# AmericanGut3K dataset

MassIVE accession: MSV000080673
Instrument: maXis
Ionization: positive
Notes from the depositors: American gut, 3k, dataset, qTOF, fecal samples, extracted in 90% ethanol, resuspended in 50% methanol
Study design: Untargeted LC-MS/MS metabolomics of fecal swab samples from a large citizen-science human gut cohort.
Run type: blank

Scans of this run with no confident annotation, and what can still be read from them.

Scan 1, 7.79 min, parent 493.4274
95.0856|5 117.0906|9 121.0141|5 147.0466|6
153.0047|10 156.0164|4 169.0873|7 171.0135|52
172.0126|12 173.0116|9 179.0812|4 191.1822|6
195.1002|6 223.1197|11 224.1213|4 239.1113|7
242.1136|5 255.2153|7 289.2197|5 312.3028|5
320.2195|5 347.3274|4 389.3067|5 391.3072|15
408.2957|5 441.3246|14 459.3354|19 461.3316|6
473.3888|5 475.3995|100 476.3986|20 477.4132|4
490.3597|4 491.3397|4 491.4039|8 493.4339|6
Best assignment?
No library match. No confident formula. Precursor loses NH3 to 476.3986. Fragments with one fitting formula: 95.0856 C7H11+.

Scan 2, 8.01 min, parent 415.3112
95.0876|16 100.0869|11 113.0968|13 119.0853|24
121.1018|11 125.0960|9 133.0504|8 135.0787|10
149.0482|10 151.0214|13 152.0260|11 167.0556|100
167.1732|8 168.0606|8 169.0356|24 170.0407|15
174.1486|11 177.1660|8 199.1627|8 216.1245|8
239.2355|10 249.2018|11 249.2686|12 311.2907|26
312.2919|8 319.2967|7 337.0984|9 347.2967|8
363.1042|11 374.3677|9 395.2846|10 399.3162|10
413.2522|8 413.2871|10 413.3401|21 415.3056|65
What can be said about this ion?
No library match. No confident formula. Fragments with one fitting formula: 121.1018 C9H13+, 119.0853 C9H11+, 113.0968 C7H13O+.

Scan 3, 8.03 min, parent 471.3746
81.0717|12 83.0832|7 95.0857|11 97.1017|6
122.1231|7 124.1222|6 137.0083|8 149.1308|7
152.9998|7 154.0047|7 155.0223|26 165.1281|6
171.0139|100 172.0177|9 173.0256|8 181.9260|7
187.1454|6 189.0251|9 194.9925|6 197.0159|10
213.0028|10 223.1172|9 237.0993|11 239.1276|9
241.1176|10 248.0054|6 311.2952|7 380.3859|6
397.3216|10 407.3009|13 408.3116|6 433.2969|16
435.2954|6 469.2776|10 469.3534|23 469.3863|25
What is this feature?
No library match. No confident formula. Fragments with one fitting formula: 165.1281 C11H17O+, 97.1017 C7H13+, 95.0857 C7H11+.

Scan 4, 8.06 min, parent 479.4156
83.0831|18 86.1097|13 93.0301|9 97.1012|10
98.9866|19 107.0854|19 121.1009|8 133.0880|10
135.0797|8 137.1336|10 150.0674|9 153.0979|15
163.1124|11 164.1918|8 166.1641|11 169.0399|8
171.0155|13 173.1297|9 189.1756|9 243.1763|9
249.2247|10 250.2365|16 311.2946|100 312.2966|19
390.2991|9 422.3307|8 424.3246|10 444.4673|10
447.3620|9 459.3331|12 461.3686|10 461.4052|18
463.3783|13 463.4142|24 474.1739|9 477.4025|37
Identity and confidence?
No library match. No confident formula. Precursor loses H2O to 461.4052. Fragments with one fitting formula: 163.1124 C11H15O+, 107.0854 C8H11+, 97.1012 C7H13+.

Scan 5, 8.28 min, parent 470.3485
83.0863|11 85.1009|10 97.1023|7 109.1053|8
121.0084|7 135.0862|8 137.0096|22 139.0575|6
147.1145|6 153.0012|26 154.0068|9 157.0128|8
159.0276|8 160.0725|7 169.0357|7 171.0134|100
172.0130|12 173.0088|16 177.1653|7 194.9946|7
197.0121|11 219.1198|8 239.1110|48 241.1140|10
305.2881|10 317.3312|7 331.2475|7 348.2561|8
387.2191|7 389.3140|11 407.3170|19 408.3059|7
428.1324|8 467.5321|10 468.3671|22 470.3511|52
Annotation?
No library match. No confident formula. Fragments with one fitting formula: 173.0088 C6H5O6+, 85.1009 C6H13+, 83.0863 C6H11+.

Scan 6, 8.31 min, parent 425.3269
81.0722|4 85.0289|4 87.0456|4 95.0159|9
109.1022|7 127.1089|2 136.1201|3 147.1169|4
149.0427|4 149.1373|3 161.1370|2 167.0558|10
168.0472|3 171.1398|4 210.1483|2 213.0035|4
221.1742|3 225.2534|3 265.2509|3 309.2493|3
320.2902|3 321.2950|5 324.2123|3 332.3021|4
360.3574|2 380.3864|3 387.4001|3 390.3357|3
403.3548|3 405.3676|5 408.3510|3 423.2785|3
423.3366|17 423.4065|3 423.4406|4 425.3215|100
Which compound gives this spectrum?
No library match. No confident formula. Fragments with one fitting formula: 147.1169 C11H15+, 85.0289 C4H5O2+.

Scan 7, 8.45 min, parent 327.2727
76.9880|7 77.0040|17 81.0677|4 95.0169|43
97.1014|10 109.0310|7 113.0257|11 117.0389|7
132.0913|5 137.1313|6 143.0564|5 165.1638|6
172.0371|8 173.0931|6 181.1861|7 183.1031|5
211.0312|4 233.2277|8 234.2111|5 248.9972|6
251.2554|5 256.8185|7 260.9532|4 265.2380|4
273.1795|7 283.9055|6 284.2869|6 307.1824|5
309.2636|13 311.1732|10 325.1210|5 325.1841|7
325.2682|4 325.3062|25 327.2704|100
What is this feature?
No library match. No confident formula. Fragments with one fitting formula: 165.1638 C12H21+, 97.1014 C7H13+.

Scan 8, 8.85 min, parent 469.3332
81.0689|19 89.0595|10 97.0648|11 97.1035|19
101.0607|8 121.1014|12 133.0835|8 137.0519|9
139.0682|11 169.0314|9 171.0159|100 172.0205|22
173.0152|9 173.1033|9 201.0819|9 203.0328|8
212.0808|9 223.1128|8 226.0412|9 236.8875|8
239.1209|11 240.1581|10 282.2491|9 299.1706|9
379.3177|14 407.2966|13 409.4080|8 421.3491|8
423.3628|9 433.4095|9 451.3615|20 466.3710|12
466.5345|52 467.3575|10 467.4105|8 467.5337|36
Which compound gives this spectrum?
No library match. No confident formula. Fragments with one fitting formula: 121.1014 C9H13+, 89.0595 C4H9O2+.

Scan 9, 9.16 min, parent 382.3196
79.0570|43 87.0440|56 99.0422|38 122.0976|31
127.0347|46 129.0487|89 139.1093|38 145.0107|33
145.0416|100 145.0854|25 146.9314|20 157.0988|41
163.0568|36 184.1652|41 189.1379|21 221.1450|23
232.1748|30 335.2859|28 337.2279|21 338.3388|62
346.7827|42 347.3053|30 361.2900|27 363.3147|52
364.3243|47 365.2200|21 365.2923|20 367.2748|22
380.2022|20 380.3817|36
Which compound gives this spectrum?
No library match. No confident formula. Precursor loses NH3 to 365.2923. Fragments with one fitting formula: 87.0440 C4H7O2+.

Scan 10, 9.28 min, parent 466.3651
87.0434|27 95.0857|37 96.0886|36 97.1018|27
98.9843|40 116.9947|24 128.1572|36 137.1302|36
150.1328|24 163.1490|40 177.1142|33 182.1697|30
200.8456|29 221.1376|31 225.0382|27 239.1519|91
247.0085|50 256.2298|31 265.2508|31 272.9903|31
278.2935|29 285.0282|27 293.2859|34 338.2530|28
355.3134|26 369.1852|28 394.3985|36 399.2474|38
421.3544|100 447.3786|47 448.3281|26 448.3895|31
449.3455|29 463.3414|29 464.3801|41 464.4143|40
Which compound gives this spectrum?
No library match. No confident formula. Fragments with one fitting formula: 97.1018 C7H13+, 95.0857 C7H11+, 87.0434 C4H7O2+.

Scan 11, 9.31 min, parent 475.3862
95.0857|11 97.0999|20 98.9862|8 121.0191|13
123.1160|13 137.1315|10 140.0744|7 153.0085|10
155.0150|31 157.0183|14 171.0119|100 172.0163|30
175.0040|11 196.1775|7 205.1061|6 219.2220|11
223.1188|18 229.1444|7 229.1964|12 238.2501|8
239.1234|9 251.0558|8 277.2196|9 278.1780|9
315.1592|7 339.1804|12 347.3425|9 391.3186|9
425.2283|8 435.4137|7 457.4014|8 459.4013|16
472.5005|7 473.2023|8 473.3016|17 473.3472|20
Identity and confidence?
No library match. No confident formula. Fragments with one fitting formula: 137.1315 C10H17+, 123.1160 C9H15+, 95.0857 C7H11+.

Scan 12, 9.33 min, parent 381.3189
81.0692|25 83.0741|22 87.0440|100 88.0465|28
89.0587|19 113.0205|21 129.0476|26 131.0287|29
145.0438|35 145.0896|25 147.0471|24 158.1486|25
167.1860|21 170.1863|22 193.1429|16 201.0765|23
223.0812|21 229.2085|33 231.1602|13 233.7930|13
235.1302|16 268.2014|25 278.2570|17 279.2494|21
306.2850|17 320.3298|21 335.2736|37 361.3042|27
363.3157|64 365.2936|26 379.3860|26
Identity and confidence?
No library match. No confident formula. Precursor loses C2H5NO2 to 306.2850. Fragments with one fitting formula: 89.0587 C4H9O2+, 87.0440 C4H7O2+, 81.0692 C6H9+.

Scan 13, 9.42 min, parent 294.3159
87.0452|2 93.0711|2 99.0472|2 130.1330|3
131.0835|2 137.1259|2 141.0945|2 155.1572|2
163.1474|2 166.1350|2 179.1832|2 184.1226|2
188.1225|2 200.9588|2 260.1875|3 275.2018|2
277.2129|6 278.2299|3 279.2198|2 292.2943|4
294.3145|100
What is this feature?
Ion formula probably C20H40N+. A better scan would help confirm this.

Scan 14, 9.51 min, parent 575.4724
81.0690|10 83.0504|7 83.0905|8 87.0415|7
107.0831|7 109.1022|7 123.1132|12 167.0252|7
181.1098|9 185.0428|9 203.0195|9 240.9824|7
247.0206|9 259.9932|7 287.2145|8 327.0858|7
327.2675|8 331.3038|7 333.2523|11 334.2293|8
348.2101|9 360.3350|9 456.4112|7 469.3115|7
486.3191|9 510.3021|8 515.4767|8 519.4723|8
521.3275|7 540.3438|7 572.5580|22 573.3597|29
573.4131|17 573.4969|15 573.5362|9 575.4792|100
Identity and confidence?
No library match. No confident formula. Fragments with one fitting formula: 81.0690 C6H9+.

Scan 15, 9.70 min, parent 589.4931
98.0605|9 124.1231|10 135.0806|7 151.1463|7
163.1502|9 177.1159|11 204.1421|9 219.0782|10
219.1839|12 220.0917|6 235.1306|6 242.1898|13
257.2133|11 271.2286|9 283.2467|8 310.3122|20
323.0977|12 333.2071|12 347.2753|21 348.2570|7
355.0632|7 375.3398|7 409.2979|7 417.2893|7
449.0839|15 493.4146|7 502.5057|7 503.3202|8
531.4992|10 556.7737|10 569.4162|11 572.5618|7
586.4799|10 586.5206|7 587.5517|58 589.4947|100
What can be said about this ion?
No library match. No confident formula. Fragments with one fitting formula: 135.0806 C9H11O+, 98.0605 C5H8NO+.
